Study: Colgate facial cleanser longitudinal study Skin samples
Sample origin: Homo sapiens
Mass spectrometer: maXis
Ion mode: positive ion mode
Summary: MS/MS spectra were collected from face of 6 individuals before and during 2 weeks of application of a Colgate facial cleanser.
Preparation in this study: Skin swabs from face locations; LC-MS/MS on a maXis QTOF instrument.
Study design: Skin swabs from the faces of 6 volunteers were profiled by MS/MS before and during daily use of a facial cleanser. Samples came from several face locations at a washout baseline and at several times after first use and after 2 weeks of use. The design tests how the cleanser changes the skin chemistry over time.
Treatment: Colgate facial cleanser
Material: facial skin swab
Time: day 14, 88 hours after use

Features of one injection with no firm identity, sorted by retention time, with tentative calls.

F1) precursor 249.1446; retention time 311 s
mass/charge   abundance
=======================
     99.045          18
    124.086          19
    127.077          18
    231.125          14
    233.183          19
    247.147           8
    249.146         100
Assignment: Best ion formula, uncertain: C13H22NaO3+. Another ion of the same compound would help confirm this.

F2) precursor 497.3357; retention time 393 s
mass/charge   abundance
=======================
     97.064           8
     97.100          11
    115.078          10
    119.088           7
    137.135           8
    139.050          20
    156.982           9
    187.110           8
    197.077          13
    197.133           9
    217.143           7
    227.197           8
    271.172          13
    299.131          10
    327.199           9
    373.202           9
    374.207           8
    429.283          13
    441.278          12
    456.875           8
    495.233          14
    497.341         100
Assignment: No formula scored well. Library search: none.

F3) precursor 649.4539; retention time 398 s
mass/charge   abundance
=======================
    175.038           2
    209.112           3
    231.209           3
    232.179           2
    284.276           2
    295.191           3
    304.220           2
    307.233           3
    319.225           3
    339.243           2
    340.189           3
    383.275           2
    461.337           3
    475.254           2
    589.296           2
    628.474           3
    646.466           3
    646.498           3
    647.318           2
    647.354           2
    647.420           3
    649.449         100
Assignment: Best ion formula, uncertain: C32H66NaO11+. Another ion of the same compound would help confirm this.
